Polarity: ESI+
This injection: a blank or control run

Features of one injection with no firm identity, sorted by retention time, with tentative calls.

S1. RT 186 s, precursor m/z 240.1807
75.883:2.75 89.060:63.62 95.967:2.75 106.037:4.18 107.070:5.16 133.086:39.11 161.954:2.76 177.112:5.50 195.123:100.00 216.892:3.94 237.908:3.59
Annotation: [M+NH4]+ of C10H22O5, probably 3,6,9,12-Tetraoxatetradecan-1-ol, CCOCCOCCOCCOCCO.
Annotated peaks: 89.060 = C4H9O2+ | 107.070 = C4H11O3+ | 177.112 = C8H17O4+ (C2H9NO lost) | 195.123 = C8H19O5+ (C2H7N lost)
Chance of each structure for C10H22O5 [M+NH4]+: 3,6,9,12-Tetraoxatetradecan-1-ol, CCOCCOCCOCCOCCO, p=0.72 | something else, p=0.28

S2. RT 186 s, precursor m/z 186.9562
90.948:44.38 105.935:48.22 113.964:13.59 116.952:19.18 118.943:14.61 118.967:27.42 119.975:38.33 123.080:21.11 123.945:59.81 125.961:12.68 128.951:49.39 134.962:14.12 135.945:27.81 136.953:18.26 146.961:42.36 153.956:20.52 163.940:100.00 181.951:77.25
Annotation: Likely inorganic or metal-containing ion.

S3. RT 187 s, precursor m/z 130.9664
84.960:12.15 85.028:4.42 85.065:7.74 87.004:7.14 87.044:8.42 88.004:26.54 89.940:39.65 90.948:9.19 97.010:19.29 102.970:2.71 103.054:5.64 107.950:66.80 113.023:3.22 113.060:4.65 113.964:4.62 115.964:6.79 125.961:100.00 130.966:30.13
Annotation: Likely inorganic or metal-containing ion.

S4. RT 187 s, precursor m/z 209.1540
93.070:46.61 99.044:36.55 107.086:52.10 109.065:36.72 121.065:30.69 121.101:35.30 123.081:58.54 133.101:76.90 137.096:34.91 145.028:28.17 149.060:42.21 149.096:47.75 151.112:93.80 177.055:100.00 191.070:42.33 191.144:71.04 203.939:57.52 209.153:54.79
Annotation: Ion formula C13H21O2+; adduct and structure open.
Annotated peaks: 93.070 = C7H9+ | 99.044 = C5H7O2+ | 107.086 = C8H11+ | 109.065 = C7H9O+ | 121.065 = C8H9O+ (C5H12O lost) | 121.101 = C9H13+ (C4H8O2 lost) | 123.081 = C8H11O+ (C5H10O lost) | 133.101 = C10H13+ (C3H8O2 lost) | 137.096 = C9H13O+ (C4H8O lost) | 149.096 = C10H13O+ (C3H8O lost) | 151.112 = C10H15O+ (C3H6O lost) | 191.144 = C13H19O+ (H2O lost) | 209.153 = C13H21O2+ precursor

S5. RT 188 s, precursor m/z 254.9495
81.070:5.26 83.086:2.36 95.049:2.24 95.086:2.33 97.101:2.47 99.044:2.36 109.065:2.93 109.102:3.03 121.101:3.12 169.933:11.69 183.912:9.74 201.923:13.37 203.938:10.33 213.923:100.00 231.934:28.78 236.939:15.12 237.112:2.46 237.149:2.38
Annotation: Likely inorganic or metal-containing ion.

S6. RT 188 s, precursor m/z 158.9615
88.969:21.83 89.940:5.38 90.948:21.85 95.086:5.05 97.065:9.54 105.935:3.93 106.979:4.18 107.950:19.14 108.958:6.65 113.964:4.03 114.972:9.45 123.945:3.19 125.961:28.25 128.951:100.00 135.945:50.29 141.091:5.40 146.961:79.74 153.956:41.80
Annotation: Likely inorganic or metal-containing ion.

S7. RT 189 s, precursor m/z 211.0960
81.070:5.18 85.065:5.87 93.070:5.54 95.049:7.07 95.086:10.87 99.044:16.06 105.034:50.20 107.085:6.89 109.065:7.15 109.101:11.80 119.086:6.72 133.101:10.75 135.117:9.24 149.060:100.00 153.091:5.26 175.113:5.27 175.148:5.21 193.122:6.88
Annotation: [M+H]+ of C11H14O4; a weak lead is 2-(2-Hydroxyethoxy)ethyl benzoate, O=C(OCCOCCO)c1ccccc1 or something close to it.
Annotated peaks: 81.070 = C6H9+ | 85.065 = C5H9O+ | 93.070 = C7H9+ | 95.049 = C6H7O+ | 95.086 = C7H11+ | 99.044 = C5H7O2+ | 105.034 = C7H5O+ | 107.085 = C8H11+ | 109.065 = C7H9O+ | 109.101 = C8H13+ | 119.086 = C9H11+ (C2H4O4 lost) | 133.101 = C10H13+ (CH2O4 lost) | 149.060 = C9H9O2+ (C2H6O2 lost) | 153.091 = C9H13O2+ (C2H2O2 lost)
Chance of each structure for C11H14O4 [M+H]+: 2-(2-Hydroxyethoxy)ethyl benzoate, O=C(OCCOCCO)c1ccccc1, p=0.47 | something else, p=0.53

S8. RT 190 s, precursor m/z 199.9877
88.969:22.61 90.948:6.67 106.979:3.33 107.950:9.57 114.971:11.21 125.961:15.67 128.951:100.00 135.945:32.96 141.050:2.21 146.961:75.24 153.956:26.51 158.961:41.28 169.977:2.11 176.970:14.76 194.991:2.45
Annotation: Likely inorganic or metal-containing ion.

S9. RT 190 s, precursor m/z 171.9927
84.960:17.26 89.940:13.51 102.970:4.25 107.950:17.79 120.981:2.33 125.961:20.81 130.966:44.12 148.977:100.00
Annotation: Likely inorganic or metal-containing ion.

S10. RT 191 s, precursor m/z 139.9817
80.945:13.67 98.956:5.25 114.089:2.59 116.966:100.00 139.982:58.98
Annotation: Likely inorganic or metal-containing ion.

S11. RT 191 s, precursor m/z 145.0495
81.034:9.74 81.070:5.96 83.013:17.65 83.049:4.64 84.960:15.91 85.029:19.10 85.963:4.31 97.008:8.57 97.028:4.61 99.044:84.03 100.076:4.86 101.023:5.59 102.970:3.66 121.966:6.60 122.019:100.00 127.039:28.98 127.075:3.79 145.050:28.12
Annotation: Ion formula C6H9O4+; adduct and structure open.
Annotated peaks: 81.034 = C5H5O+ (CH2O2 + H2O lost) | 83.013 = C4H3O2+ (C2H6O2 lost) | 83.049 = C5H7O+ (CH2O3 lost) | 85.029 = C4H5O2+ (C2H4O2 lost) | 97.028 = C5H5O2+ (CH4O2 lost) | 99.044 = C5H7O2+ (CH2O2 lost) | 101.023 = C4H5O3+ (C2H4O lost) | 127.039 = C6H7O3+ (H2O lost) | 145.050 = C6H9O4+ precursor

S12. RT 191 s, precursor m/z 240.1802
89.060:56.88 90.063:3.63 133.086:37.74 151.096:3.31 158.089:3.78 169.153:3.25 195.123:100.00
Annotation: [M+NH4]+ of C10H22O5, probably 3,6,9,12-Tetraoxatetradecan-1-ol, CCOCCOCCOCCOCCO.
Annotated peaks: 89.060 = C4H9O2+ | 195.123 = C8H19O5+ (C2H7N lost)
Chance of each structure for C10H22O5 [M+NH4]+: 3,6,9,12-Tetraoxatetradecan-1-ol, CCOCCOCCOCCOCCO, p=0.72 | something else, p=0.28

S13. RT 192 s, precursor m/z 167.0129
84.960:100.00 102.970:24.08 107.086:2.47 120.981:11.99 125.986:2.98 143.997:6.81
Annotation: Likely inorganic or metal-containing ion.

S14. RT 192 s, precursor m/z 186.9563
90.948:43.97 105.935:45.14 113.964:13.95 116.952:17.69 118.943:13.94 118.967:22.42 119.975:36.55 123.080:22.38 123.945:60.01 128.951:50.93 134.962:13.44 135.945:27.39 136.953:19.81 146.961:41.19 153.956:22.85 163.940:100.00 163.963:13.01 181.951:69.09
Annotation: Likely inorganic or metal-containing ion.

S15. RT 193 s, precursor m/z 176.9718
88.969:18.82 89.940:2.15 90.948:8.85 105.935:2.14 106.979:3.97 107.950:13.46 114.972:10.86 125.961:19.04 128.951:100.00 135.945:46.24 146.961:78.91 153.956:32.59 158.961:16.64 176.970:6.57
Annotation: Likely inorganic or metal-containing ion.

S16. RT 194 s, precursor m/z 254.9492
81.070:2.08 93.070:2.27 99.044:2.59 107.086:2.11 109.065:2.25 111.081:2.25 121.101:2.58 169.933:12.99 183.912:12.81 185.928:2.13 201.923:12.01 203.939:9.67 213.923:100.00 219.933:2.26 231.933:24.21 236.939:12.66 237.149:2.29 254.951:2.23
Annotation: Likely inorganic or metal-containing ion.

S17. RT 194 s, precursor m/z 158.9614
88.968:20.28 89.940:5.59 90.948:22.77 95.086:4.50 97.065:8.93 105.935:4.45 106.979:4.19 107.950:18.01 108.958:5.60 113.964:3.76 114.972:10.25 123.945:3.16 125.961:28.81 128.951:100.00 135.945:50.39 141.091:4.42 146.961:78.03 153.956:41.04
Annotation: Likely inorganic or metal-containing ion.

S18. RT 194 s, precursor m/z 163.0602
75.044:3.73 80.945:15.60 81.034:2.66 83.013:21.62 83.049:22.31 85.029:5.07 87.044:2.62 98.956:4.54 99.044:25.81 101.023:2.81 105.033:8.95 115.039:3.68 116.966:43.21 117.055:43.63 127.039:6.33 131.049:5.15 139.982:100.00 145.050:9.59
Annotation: Ion formula C6H11O5+; adduct and structure open. Some main peaks are unassigned, so the spectrum may be mixed.

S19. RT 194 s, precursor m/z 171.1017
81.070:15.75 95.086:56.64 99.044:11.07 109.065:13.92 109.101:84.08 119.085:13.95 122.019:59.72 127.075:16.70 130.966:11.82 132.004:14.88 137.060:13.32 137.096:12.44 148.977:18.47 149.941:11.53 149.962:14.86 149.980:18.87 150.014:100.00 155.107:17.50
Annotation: Tentative composition C9H15O3+. Some main peaks are unassigned, so the spectrum may be mixed.

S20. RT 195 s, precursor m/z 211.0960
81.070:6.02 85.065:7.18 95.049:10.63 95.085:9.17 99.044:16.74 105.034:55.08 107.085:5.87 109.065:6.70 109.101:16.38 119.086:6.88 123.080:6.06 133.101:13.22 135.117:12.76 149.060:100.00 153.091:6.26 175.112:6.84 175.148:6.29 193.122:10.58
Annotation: [M+H]+ of C11H14O4; a weak lead is 2-(2-Hydroxyethoxy)ethyl benzoate, O=C(OCCOCCO)c1ccccc1 or something close to it.
Annotated peaks: 81.070 = C6H9+ | 85.065 = C5H9O+ | 95.049 = C6H7O+ | 95.085 = C7H11+ | 99.044 = C5H7O2+ | 105.034 = C7H5O+ | 107.085 = C8H11+ | 109.065 = C7H9O+ | 109.101 = C8H13+ | 119.086 = C9H11+ (C2H4O4 lost) | 123.080 = C8H11O+ (C3H4O3 lost) | 133.101 = C10H13+ (CH2O4 lost) | 149.060 = C9H9O2+ (C2H6O2 lost) | 153.091 = C9H13O2+ (C2H2O2 lost)
Chance of each structure for C11H14O4 [M+H]+: 2-(2-Hydroxyethoxy)ethyl benzoate, O=C(OCCOCCO)c1ccccc1, p=0.46 | something else, p=0.54

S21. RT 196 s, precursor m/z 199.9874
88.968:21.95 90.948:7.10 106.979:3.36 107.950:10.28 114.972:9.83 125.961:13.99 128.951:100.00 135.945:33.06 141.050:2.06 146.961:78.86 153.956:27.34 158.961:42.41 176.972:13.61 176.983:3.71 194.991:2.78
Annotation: Likely inorganic or metal-containing ion.

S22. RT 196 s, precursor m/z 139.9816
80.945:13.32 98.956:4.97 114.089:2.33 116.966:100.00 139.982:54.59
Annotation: Likely inorganic or metal-containing ion.

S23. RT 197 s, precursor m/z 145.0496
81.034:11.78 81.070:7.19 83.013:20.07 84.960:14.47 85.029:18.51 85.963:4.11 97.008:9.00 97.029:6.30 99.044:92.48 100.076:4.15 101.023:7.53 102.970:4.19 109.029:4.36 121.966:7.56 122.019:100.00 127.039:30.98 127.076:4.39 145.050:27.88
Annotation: Ion formula C6H9O4+; adduct and structure open.
Annotated peaks: 81.034 = C5H5O+ (CH2O2 + H2O lost) | 83.013 = C4H3O2+ (C2H6O2 lost) | 85.029 = C4H5O2+ (C2H4O2 lost) | 97.029 = C5H5O2+ (CH4O2 lost) | 99.044 = C5H7O2+ (CH2O2 lost) | 101.023 = C4H5O3+ (C2H4O lost) | 109.029 = C6H5O2+ (2 H2O lost) | 127.039 = C6H7O3+ (H2O lost) | 145.050 = C6H9O4+ precursor

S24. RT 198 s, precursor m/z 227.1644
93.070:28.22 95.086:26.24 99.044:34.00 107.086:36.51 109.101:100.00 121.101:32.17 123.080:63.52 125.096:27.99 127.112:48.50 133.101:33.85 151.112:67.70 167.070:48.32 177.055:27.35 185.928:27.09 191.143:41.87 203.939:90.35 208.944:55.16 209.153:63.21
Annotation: Likely formula C13H22O3 ([M+H]+, ion C13H23O3+).
Annotated peaks: 93.070 = C7H9+ | 95.086 = C7H11+ | 99.044 = C5H7O2+ | 107.086 = C8H11+ | 109.101 = C8H13+ | 121.101 = C9H13+ | 123.080 = C8H11O+ | 125.096 = C8H13O+ | 127.112 = C8H15O+ | 133.101 = C10H13+ (C3H10O3 lost) | 151.112 = C10H15O+ (C3H8O2 lost) | 191.143 = C13H19O+ (2 H2O lost) | 209.153 = C13H21O2+ (H2O lost)

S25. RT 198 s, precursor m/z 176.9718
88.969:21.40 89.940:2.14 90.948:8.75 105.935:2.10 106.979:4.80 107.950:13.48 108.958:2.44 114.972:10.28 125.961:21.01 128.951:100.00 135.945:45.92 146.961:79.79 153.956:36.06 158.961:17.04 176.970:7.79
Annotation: Likely inorganic or metal-containing ion.
